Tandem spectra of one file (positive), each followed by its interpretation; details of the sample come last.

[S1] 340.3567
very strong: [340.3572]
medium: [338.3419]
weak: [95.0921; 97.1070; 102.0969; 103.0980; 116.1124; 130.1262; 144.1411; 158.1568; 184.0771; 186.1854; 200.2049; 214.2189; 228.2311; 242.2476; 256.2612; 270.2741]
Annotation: Tentative composition C22H46NO+. A better scan would help confirm this. Retention time: 8.9 min.

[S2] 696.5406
very strong: [206.1915 [C14H24N+]]
strong: [234.2222 [C16H28N+]]
medium: [207.1945; 235.2265; 516.4762; 517.4808]
Annotation: Tentatively the lipid HexCer 34:3;O2 (C40H73NO8, [M+H]+). (p = 0.60). Retention time: 8.7 min.

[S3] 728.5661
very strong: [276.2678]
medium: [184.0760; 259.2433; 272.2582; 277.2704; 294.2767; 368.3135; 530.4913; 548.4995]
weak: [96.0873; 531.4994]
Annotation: Ion formula C41H78NO9+; adduct and structure open. A better scan would help confirm this. Retention time: 8.8 min.

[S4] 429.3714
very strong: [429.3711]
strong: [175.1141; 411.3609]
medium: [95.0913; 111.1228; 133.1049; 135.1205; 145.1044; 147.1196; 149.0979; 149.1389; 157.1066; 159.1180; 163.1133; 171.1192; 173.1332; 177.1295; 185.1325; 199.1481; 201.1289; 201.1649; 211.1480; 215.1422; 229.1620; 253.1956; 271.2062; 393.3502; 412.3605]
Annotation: Low-mass fragments fit 173.1332 C13H17+, 159.1180 C12H15+, 149.0979 C10H13O+. No confident formula. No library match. Retention time: 8.6 min.

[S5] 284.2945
very strong: [284.2941 [precursor]]
medium: [266.2839 [C18H36N+ loss of H2O]]
weak: [95.0894; 98.1041; 111.1218; 112.1148; 113.1190; 139.1175; 154.1637; 155.9749; 166.0593; 169.0954; 173.1317; 185.1340; 186.1834; 203.1010; 210.2209; 224.2421; 226.2551 [C15H32N+ loss of C3H6O]; 252.2709 [C17H34N+ loss of CH4O]; 256.1325; 266.2363; 267.2918; 282.2746]
Annotation: Likely formula C18H37NO ([M+H]+, ion C18H38NO+). (p = 0.89). Retention time: 8.5 min.

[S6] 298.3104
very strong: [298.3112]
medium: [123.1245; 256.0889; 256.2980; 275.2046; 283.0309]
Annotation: Tentative composition C19H40NO+. Retention time: 8.2 min.

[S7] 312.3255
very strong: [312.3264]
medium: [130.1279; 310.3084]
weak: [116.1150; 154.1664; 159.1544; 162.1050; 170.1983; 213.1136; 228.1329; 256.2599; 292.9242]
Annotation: Tentative composition C20H42NO+. A better scan would help confirm this. Retention time: 8.4 min.

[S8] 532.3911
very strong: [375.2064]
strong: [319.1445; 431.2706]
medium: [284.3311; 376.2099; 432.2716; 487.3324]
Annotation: Tentative composition C32H55NO3P+. A better scan would help confirm this. Retention time: 8.6 min.

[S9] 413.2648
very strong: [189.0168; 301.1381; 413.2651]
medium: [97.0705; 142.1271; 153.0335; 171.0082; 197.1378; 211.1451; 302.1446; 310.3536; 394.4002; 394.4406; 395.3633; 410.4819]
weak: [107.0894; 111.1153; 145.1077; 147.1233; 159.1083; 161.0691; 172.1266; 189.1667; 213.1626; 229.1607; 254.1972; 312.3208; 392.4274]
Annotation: Ion formula C24H38NaO4+; adduct and structure open. Retention time: 8.4 min.

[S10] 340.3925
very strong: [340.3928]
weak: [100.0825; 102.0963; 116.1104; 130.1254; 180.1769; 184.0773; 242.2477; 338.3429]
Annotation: Tentative composition C23H50N+. A better scan would help confirm this. Retention time: 8.9 min.

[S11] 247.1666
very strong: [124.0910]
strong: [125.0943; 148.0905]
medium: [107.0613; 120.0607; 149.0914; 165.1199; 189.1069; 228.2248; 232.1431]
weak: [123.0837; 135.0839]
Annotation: Tentative composition C12H19N6+. A better scan would help confirm this. Much of the strong signal is not assigned to this ion. Retention time: 8.2 min.

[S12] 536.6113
very strong: [536.6118 [precursor]]
weak: [284.3305 [C19H42N+]; 285.3353; 534.5947]
Annotation: Ion formula C37H78N+; adduct and structure open. A better scan would help confirm this. (p = 0.97). Retention time: 8.3 min.
Chance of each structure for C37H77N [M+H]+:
0.39 N-methyl-N-octadecyloctadecan-1-amine, CCCCCCCCCCCCCCCCCCN(C)CCCCCCCCCCCCCCCCCC
0.61 not listed

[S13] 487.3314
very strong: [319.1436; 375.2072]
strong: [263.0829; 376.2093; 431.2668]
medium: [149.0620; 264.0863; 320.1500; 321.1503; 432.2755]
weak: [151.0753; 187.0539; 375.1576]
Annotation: Tentative composition C30H48O3P+. A better scan would help confirm this. Retention time: 8.6 min.

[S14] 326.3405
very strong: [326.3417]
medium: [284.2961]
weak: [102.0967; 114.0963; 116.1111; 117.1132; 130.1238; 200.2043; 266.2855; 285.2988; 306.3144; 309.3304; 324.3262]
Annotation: Likely formula C21H43NO ([M+H]+, ion C21H44NO+). Retention time: 8.5 min.

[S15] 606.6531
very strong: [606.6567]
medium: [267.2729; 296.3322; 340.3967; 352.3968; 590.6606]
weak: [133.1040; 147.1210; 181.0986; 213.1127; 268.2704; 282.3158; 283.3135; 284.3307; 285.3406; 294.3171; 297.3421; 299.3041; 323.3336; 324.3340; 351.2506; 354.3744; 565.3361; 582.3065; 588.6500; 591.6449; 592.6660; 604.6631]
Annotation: Tentative composition C41H84NO+. A better scan would help confirm this. Retention time: 8.6 min.

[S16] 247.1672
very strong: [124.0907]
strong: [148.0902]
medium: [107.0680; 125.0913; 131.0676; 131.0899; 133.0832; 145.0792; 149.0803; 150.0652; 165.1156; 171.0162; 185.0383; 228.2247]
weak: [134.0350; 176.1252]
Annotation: Tentative composition C12H19N6+. A better scan would help confirm this. Much of the strong signal is not assigned to this ion. Retention time: 8.5 min.

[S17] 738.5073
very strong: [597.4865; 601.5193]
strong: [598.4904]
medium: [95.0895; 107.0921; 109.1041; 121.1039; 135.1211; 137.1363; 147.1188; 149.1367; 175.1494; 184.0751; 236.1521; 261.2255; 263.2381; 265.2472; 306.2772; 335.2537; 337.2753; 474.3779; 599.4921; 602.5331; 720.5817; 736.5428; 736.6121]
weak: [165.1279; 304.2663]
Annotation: Ion formula C41H73NO8P+; adduct and structure open. Retention time: 8.8 min.

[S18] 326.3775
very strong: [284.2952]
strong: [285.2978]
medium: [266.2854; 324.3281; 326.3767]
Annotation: Ion formula C22H48N+; adduct and structure open. A better scan would help confirm this. Much of the strong signal is not assigned to this ion. Retention time: 8.5 min.

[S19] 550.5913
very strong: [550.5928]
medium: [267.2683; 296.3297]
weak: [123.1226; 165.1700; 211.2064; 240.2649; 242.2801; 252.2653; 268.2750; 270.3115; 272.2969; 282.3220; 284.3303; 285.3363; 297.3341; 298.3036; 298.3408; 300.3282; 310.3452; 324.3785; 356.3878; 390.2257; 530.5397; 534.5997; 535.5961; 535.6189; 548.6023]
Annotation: Tentative composition C37H76NO+. A better scan would help confirm this. Retention time: 8.8 min.

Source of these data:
Sample origin: Trachymyrmex septentrionalis
Mass spectrometer: impact
Study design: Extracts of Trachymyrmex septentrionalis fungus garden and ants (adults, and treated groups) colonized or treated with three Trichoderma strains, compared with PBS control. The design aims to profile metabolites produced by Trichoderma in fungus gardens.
Run details: treatment: Trichoderma sp. JKS1921; material: ant; extract: dichloromethane-methanol 2:1
Project: Trachymyrmex septentrionalis fungus garden colonized with Trichoderma sp JKS1879 JKS1921 and JKS1884
